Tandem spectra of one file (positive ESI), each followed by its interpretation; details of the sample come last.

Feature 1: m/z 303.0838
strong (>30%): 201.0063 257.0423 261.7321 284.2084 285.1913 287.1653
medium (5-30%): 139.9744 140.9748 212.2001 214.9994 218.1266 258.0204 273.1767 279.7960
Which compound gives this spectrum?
Best ion formula, uncertain: C14H16NaO6+. Some main peaks are unassigned, so the spectrum may be mixed. Elutes at 1548 s. CE 35.

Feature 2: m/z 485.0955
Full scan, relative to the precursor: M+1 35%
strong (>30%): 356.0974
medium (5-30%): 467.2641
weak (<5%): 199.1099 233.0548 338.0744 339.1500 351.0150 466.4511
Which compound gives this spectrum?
Unknown. Elutes at 1555 s. CE 35.

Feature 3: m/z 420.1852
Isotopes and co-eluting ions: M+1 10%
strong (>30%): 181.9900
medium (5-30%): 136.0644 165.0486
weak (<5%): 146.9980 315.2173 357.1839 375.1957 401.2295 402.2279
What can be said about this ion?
Not annotated. Elutes at 1439 s. CE 35.

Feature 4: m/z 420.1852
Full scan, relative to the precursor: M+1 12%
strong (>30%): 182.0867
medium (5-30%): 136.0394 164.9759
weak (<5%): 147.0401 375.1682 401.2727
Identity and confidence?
Unknown. Elutes at 1443 s. CE 35.

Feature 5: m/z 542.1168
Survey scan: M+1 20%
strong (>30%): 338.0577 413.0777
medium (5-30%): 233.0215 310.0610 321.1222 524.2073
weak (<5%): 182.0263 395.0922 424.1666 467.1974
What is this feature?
Candidate ion formulas, none certain: C26H21N3NaO9+ (score 0.31, explains 79%). Elutes at 1437 s. CE 35.

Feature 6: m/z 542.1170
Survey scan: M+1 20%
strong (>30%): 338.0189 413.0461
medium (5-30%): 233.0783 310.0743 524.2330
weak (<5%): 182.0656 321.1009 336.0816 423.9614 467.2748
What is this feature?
Candidate ion formulas, none certain: C26H21N3NaO9+ (score 0.35, explains 82%). Elutes at 1442 s. CE 35.

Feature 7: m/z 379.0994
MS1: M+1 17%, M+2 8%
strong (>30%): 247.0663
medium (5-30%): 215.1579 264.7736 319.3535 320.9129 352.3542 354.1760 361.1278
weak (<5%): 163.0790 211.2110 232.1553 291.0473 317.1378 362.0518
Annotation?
Candidate ion formulas, none certain: C14H23N2O6S2+ (score 0.16, explains 39%). Elutes at 1498 s. CE 35.

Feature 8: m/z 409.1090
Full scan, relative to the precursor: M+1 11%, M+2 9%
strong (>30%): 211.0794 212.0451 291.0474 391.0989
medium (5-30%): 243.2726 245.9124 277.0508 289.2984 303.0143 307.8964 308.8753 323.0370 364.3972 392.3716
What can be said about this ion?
Neutral losses: H2O to 391.0989. Elutes at 1449 s. CE 35.

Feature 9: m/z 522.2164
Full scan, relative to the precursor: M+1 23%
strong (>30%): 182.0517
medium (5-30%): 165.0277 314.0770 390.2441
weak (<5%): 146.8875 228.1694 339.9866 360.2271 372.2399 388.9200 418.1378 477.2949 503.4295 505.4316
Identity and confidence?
No confident match or formula. Elutes at 1448 s. CE 35.

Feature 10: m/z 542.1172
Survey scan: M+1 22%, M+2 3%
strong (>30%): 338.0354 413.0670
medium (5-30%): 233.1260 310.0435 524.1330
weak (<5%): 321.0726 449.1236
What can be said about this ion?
Candidate ion formulas, none certain: C26H21N3NaO9+ (score 0.36, explains 88%). Elutes at 1462 s. CE 35.

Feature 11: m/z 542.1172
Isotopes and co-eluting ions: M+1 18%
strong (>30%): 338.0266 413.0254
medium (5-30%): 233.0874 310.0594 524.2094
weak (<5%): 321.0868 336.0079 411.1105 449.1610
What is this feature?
Candidate ion formulas, none certain: C26H21N3NaO9+ (score 0.37, explains 87%). Elutes at 1482 s. CE 35.

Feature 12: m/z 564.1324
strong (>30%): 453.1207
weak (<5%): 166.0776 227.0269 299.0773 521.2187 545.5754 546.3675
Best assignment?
Candidate ion formulas, none certain: C29H26NO9S+ (score 0.42, explains 78%). The spectrum may be mixed. Elutes at 1548 s. CE 35.

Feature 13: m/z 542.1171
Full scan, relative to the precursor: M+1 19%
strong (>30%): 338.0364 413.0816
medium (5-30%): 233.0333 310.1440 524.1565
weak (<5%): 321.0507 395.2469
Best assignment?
Candidate ion formulas, none certain: C19H28NO15S+ (score 0.14, explains 86%). Elutes at 1458 s. CE 35.

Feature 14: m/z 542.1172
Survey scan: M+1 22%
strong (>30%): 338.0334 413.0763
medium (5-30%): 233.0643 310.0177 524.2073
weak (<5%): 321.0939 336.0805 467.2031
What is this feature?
Neutral losses: C5H7NO3 to 413.0763. Candidate ion formulas, none certain: C26H21N3NaO9+ (score 0.36, explains 86%). Elutes at 1484 s. CE 35.

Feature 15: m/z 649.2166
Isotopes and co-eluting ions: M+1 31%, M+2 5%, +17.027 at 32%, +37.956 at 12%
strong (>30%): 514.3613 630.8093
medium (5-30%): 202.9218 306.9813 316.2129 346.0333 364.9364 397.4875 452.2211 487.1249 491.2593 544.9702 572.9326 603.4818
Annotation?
Best ion formula, uncertain: C24H41O20+. A better scan would help confirm this. Some main peaks are unassigned, so the spectrum may be mixed. Elutes at 1488 s. CE 35.

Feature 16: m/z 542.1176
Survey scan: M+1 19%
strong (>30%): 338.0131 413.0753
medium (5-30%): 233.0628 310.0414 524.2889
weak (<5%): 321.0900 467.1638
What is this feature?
Neutral losses: C5H7NO3 to 413.0753. Candidate ion formulas, none certain: C19H28NO15S+ (score 0.18, explains 86%). Elutes at 1513 s. CE 35.

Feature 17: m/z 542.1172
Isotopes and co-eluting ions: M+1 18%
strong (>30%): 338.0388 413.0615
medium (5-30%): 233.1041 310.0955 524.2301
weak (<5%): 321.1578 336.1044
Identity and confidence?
Candidate ion formulas, none certain: C19H28NO15S+ (score 0.10, explains 89%). Elutes at 1478 s. CE 35.

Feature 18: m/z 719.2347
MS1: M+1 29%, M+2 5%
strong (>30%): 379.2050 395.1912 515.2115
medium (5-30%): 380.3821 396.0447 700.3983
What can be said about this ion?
Candidate ion formulas, none certain: C33H44NaO14S+ (score 0.28, explains 77%). Elutes at 1498 s. CE 35.

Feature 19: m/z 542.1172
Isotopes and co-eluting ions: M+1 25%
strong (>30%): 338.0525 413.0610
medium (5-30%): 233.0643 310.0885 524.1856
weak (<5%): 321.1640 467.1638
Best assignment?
Candidate ion formulas, none certain: C26H21N3NaO9+ (score 0.35, explains 86%). Elutes at 1517 s. CE 35.

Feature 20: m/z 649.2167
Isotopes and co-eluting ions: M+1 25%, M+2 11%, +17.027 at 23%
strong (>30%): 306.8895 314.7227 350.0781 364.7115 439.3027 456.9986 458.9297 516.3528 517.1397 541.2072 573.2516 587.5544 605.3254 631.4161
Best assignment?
Best ion formula, uncertain: C24H41O20+. A better scan would help confirm this. Some main peaks are unassigned, so the spectrum may be mixed. Elutes at 1493 s. CE 35.

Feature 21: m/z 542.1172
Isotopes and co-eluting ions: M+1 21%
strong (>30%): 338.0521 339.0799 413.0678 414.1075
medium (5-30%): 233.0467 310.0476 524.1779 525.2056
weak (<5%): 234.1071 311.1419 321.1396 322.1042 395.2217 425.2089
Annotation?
Candidate ion formulas, none certain: C26H21N3NaO9+ (score 0.42, explains 80%). Elutes at 1461 s. CE 35.

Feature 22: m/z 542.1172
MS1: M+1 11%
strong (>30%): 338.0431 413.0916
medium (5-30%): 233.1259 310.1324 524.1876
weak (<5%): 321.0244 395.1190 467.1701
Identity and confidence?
Candidate ion formulas, none certain: C26H21N3NaO9+ (score 0.40, explains 81%). Elutes at 1526 s. CE 35.

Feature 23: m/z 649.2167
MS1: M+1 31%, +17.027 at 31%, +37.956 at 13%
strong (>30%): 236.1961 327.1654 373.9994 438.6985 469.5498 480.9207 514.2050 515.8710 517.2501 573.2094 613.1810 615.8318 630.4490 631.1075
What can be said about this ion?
Best ion formula, uncertain: C24H41O20+. A better scan would help confirm this. Some main peaks are unassigned, so the spectrum may be mixed. Elutes at 1490 s. CE 35.

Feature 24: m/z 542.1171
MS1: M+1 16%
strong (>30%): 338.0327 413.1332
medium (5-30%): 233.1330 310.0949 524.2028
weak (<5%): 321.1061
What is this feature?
Candidate ion formulas, none certain: C26H21N3NaO9+ (score 0.31, explains 89%). Elutes at 1420 s. CE 35.

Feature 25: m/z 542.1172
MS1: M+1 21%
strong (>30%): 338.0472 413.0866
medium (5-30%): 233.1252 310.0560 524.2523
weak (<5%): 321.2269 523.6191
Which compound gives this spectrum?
Candidate ion formulas, none certain: C26H21N3NaO9+ (score 0.36, explains 79%). Elutes at 1460 s. CE 35.

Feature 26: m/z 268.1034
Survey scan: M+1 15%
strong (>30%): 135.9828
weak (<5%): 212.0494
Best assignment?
Best ion formula, uncertain: C10H14N5O4+. A better scan would help confirm this. Some main peaks are unassigned, so the spectrum may be mixed. Elutes at 1474 s. CE 35.

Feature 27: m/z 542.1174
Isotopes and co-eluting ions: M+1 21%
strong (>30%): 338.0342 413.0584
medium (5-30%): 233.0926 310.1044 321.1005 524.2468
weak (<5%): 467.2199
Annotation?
Candidate ion formulas, none certain: C26H21N3NaO9+ (score 0.24, explains 85%). Elutes at 1518 s. CE 35.

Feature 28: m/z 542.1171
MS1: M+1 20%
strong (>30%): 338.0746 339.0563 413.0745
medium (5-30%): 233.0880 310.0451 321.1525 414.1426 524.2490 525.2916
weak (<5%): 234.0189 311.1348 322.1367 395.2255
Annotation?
Neutral losses: C5H7NO3 to 413.0745. Candidate ion formulas, none certain: C19H28NO15S+ (score 0.24, explains 83%). Elutes at 1469 s. CE 35.

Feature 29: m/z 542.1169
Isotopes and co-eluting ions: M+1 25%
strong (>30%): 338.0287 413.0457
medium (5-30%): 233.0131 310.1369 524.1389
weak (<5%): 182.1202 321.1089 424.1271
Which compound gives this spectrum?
Candidate ion formulas, none certain: C21H25N3O12P+ (score 0.11, explains 84%). Elutes at 1446 s. CE 35.

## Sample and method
Listed for the study as a whole: Petroselinum crispum, blank sample
Acquired on: LTQ-FT (Thermo Fisher Scientific)
Sample: treatment: cultivation shelf grown, 34S labeled; organism: Petroselinum crispum; cultivar: Paramount; tissue: shoot
Data set: LC-MS analysis of parsley
Accession: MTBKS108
